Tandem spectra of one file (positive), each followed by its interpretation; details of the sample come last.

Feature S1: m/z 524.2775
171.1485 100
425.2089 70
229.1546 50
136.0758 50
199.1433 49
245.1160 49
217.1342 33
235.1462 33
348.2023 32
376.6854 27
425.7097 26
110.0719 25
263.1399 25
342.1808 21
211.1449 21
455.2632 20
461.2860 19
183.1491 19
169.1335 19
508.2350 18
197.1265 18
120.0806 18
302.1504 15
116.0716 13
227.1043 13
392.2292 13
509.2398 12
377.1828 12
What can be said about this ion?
By mass alone: 169.1335 C9H17N2O+, 136.0758 C8H10NO+, 120.0806 C8H10N+. Commonly read as 136.0758 (tyrosine immonium), 120.0806 (phenylalanine immonium), though other structures fit. No formula scored well. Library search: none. Observed at 295 s.

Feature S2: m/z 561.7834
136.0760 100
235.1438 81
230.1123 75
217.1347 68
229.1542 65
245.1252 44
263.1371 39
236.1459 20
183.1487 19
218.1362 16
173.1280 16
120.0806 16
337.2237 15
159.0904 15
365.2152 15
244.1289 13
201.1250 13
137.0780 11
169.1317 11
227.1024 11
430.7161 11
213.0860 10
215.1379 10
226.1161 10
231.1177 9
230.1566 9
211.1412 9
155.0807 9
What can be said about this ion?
By mass alone: 136.0760 C8H10NO+, 120.0806 C8H10N+. Commonly read as 136.0760 (tyrosine immonium), 120.0806 (phenylalanine immonium), though other structures fit. No formula scored well. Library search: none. Observed at 296 s.

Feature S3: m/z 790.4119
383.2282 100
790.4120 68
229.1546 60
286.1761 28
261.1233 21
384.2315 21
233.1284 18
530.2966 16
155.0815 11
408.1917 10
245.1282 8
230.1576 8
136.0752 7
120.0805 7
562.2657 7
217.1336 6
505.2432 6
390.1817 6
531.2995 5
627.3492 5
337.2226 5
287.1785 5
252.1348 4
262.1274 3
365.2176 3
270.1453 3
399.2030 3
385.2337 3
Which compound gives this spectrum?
[M+H]+ of C41H55N7O9; probably CCC(C)C(NC(=O)C1CCCN1C(=O)CNC(=O)C1CCCN1C(=O)C(Cc1ccccc1)NC(=O)C1CCCN1C(=O)C(N)Cc1ccc(O)cc1)C(=O)O or a near isomer. Estimated probability 0.72. Observed at 296 s.
Ranked candidates for C41H55N7O9 [M+H]+: CCC(C)C(NC(=O)C1CCCN1C(=O)CNC(=O)C1CCCN1C(=O)C(Cc1ccccc1)NC(=O)C1CCCN1C(=O)C(N)Cc1ccc(O)cc1)C(=O)O: 0.72; something else: 0.28
Annotated peaks: 120.0805 C8H10N+; 136.0752 C8H10NO+; 155.0815 C7H11N2O2+; 217.1336 C13H17N2O+; 229.1546 C11H21N2O3+; 233.1284 C13H17N2O2+; 245.1282 C14H17N2O2+; 261.1233 C14H17N2O3+; 390.1817 C23H24N3O3+; 530.2966 C27H40N5O6+; 562.2657 C30H36N5O6+; 790.4120 C41H56N7O9+ (precursor)

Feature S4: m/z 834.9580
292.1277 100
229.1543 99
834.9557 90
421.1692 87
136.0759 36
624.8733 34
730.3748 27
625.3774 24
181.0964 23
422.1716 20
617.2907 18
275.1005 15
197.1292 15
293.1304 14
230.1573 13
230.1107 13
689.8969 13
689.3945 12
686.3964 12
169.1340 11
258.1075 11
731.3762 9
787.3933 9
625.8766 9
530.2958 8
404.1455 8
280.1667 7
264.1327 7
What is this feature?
By mass alone: 169.1340 C9H17N2O+, 136.0759 C8H10NO+. Commonly read as 136.0759 (tyrosine immonium), though other structures fit. No formula scored well. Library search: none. Observed at 297 s.

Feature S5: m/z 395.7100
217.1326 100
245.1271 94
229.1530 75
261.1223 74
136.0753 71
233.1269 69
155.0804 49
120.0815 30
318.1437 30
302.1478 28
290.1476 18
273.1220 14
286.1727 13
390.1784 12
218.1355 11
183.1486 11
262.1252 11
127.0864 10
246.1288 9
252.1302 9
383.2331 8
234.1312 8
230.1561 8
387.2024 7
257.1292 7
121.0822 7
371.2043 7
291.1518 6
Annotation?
By mass alone: 127.0864 C6H11N2O+, 120.0815 C8H10N+. Commonly read as 120.0815 (phenylalanine immonium), though other structures fit. No formula scored well. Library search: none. Observed at 297 s.

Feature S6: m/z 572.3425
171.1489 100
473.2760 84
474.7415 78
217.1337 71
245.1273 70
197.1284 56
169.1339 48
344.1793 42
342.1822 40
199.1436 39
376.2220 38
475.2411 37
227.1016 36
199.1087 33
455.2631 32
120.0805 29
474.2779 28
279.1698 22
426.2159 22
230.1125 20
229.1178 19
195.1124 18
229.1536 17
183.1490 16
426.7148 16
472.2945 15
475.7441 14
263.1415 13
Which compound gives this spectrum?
Tentatively CC(C)CC(NC(=O)C(Cc1ccccc1)NC(=O)C1CCCN1C(=O)C1CCCN1C(=O)C(N)C(C)C)C(=O)O or a related isomer (C30H45N5O6, [M+H]+). Likely class: Polypeptides. A better scan would help confirm this. Estimated probability 0.52. Observed at 300 s.
Ranked candidates for C30H45N5O6 [M+H]+: CC(C)CC(NC(=O)C(Cc1ccccc1)NC(=O)C1CCCN1C(=O)C1CCCN1C(=O)C(N)C(C)C)C(=O)O: 0.27; CCC(C)C(NC(=O)C(Cc1ccccc1)NC(=O)C1CCCN1C(=O)C1CCCN1C(=O)C(N)C(C)C)C(=O)O (in silico): 0.03; something else: 0.70
Annotated peaks: 120.0805 C8H10N+; 169.1339 C9H17N2O+; 171.1489 C9H19N2O+; 183.1490 C10H19N2O+; 195.1124 C10H15N2O2+; 197.1284 C10H17N2O2+; 199.1436 C10H19N2O2+; 217.1337 C13H17N2O+; 227.1016 C10H15N2O4+; 229.1178 C10H17N2O4+; 229.1536 C11H21N2O3+; 230.1125 C9H16N3O4+; 245.1273 C14H17N2O2+; 279.1698 C15H23N2O3+; 376.2220 C20H30N3O4+; 426.2159 C27H28N3O2+; 455.2631 C25H35N4O4+; 472.2945 C27H40N2O5+•; 473.2760 C25H37N4O5+; 475.2411 C23H33N5O6+•

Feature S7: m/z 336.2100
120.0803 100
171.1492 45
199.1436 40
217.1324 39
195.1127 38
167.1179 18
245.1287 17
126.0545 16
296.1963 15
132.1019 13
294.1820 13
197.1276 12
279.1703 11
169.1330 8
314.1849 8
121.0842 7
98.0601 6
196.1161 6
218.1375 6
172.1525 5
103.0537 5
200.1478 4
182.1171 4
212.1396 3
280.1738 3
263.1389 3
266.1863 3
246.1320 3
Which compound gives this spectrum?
By mass alone: 171.1492 C9H19N2O+, 167.1179 C9H15N2O+, 132.1019 C6H14NO2+, 120.0803 C8H10N+, 98.0601 C5H8NO+. Commonly read as 120.0803 (phenylalanine immonium), though other structures fit. No formula scored well. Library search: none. Observed at 306 s.

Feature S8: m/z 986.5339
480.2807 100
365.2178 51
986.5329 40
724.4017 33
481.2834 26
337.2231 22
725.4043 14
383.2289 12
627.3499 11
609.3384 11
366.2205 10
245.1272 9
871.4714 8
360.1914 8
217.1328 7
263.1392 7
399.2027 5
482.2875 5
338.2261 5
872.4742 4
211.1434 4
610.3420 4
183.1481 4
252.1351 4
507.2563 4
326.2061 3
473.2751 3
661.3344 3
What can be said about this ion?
Tentatively CCC(C)C(NC(=O)C1CCCN1C(=O)CNC(=O)C1CCCN1C(=O)C(Cc1ccccc1)NC(=O)C1CCCN1C(=O)C(Cc1ccc(O)cc1)NC(=O)C(N)C(C)C)C(=O)N1CCCC1C(=O)O or a related isomer (C51H71N9O11, [M+H]+). Likely class: Carboxylic acids and derivatives. Estimated probability 0.53. Observed at 306 s.
Ranked candidates for C51H71N9O11 [M+H]+: CCC(C)C(NC(=O)C1CCCN1C(=O)CNC(=O)C1CCCN1C(=O)C(Cc1ccccc1)NC(=O)C1CCCN1C(=O)C(Cc1ccc(O)cc1)NC(=O)C(N)C(C)C)C(=O)N1CCCC1C(=O)O: 0.53; CC(C)CC(NC(=O)C1CCCN1C(=O)CNC(=O)C1CCCN1C(=O)C(Cc1ccccc1)NC(=O)C1CCCN1C(=O)C(Cc1ccc(O)cc1)NC(=O)C(N)C(C)C)C(=O)N1CCCC1C(=O)O (in silico): 0.03; something else: 0.44
Annotated peaks: 211.1434 C11H19N2O2+; 217.1328 C13H17N2O+; 263.1392 C14H19N2O3+; 872.4742 C50H62N7O7+; 986.5329 C51H72N9O11+ (precursor)

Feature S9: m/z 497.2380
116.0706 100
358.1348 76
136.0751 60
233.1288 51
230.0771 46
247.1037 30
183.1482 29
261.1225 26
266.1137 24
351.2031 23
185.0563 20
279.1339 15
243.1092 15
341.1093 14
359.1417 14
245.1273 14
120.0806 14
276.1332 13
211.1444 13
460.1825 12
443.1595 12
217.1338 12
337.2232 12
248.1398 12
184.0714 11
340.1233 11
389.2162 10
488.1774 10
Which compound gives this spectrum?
By mass alone: 120.0806 C8H10N+, 116.0706 C5H10NO2+. No formula scored well. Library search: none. Observed at 308 s.

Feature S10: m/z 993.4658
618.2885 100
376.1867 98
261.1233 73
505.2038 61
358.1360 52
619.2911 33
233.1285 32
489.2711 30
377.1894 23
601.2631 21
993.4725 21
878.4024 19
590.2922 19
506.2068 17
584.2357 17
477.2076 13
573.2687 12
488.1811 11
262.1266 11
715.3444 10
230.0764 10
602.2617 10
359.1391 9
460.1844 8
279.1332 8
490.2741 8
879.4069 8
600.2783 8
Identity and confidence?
Ion C47H65N10O14+, likely [M+H]+ of C47H64N10O14; structure open. Estimated probability 0.82. Observed at 309 s.
Annotated peaks: 230.0764 C8H12N3O5+; 233.1285 C13H17N2O2+; 261.1233 C14H17N2O3+; 279.1332 C14H19N2O4+; 993.4725 C47H65N10O14+ (precursor)

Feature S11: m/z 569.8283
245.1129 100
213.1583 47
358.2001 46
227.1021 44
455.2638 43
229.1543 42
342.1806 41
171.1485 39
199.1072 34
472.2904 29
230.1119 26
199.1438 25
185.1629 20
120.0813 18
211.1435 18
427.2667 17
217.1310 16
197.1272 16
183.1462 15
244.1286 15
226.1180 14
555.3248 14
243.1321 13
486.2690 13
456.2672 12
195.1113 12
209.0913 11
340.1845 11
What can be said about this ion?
By mass alone: 120.0813 C8H10N+. Commonly read as 120.0813 (phenylalanine immonium), though other structures fit. No formula scored well. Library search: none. Observed at 311 s.

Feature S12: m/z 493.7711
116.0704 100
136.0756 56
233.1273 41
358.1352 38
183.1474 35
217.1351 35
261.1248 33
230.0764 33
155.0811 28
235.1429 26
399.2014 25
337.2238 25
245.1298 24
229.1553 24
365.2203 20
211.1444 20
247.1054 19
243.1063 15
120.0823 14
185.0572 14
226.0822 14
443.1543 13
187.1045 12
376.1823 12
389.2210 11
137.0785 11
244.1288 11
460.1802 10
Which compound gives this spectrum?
By mass alone: 136.0756 C8H10NO+, 116.0704 C5H10NO2+. Commonly read as 136.0756 (tyrosine immonium), though other structures fit. No formula scored well. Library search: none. Observed at 311 s.

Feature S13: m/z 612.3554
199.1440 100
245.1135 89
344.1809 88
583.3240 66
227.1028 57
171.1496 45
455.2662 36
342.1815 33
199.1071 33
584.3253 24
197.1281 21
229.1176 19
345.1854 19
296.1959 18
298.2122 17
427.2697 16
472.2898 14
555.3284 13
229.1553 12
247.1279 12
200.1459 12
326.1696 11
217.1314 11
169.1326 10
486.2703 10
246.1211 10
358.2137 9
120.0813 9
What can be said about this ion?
By mass alone: 171.1496 C9H19N2O+, 120.0813 C8H10N+. No formula scored well. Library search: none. Observed at 312 s.

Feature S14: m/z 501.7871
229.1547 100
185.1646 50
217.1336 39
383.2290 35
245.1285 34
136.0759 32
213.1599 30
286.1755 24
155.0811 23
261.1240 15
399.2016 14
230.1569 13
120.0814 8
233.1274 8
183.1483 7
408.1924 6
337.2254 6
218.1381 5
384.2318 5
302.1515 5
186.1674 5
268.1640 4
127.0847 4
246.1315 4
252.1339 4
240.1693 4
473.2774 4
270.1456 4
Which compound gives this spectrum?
By mass alone: 136.0759 C8H10NO+, 120.0814 C8H10N+. Commonly read as 136.0759 (tyrosine immonium), though other structures fit. No formula scored well. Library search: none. Observed at 314 s.

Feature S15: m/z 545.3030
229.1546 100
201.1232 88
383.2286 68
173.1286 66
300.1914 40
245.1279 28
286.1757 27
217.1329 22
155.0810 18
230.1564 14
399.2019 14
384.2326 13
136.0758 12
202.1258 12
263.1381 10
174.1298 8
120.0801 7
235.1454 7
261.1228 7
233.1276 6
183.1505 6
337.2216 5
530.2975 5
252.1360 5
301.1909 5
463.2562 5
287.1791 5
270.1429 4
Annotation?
By mass alone: 173.1286 C8H17N2O2+, 136.0758 C8H10NO+, 120.0801 C8H10N+. Ranked ion formulas (unconfirmed): C30H45N2O5S+ (score 0.15, explains 94%). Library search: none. Observed at 314 s.

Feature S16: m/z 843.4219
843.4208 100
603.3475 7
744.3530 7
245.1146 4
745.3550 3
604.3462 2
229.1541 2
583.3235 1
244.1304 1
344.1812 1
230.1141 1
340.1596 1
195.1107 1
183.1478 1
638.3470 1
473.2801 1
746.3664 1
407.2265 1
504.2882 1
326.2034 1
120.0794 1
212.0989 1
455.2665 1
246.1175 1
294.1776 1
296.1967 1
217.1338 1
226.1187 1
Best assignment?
Ion C38H60N8NaO12+, likely [M+Na]+ of C38H60N8O12; structure open. Another ion of the same compound would help confirm this. Estimated probability 0.87. Observed at 330 s.
Annotated peaks: 217.1338 C13H17N2O+; 226.1187 C10H16N3O3+; 229.1541 C11H21N2O3+; 296.1967 C15H26N3O3+; 746.3664 C33H53N7NaO11+; 843.4208 C38H60N8NaO12+ (precursor)

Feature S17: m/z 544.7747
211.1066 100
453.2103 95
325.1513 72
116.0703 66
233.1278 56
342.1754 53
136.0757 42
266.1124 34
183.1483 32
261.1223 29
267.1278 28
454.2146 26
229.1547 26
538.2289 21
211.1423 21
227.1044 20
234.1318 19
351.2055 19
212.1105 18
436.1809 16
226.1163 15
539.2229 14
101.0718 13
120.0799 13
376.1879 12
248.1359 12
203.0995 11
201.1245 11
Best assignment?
By mass alone: 136.0757 C8H10NO+, 120.0799 C8H10N+, 116.0703 C5H10NO2+. Commonly read as 136.0757 (tyrosine immonium), though other structures fit. No formula scored well. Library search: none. Observed at 344 s.

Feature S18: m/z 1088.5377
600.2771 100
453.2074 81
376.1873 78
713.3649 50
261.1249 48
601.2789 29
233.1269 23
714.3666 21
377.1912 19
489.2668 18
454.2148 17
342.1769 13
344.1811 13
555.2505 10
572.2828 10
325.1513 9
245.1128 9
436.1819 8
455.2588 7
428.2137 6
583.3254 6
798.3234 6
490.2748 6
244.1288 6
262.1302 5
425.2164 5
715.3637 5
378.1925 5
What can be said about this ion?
Best ion formula, uncertain: C53H74N11O14+. Estimated probability 0.52. Observed at 345 s.
Annotated peaks: 233.1269 C11H15N5O+•; 244.1288 C10H18N3O4+; 245.1128 C10H17N2O5+; 261.1249 C17H15N3+•

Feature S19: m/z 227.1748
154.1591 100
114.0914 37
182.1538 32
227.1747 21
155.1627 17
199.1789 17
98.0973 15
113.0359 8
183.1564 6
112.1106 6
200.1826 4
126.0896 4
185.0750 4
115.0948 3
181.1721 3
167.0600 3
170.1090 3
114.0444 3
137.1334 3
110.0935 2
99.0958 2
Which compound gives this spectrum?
Best ion formula, uncertain: C12H23N2O2+. A better scan would help confirm this. Estimated probability 0.86. Observed at 347 s.
Ranked candidates for C12H22N2O2 [M+H]+: Cyclo(L-leucyl-leucyl), CC(C)CC1NC(=O)C(CC(C)C)NC1=O: 0.12; 4-methyl-2-(4-methyl-2-oxopiperidin-1-yl)pentanamide, CC(C)CC(C(N)=O)N1CCC(C)CC1=O: 0.03; Cyclo-(Leu-Ile), CCC(C)C1N=C(O)C(CC(C)C)N=C1O: 0.03; something else: 0.82
Annotated peaks: 98.0973 C6H12N+; 114.0914 C6H12NO+; 154.1591 C10H20N+; 182.1538 C11H20NO+; 227.1747 C12H23N2O2+ (precursor)

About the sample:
Sample origin: Staphylococcus aureus
Instrument: maXis
Setting: anaerobic
Extract: methanol-water (4:1)
Material: culture XAD16 extract
Medium: BHI with XAD16
Method: C18 reversed phase, maXis Q-TOF, ESI positive
Treatment: monoculture
Strain: JE2
Project: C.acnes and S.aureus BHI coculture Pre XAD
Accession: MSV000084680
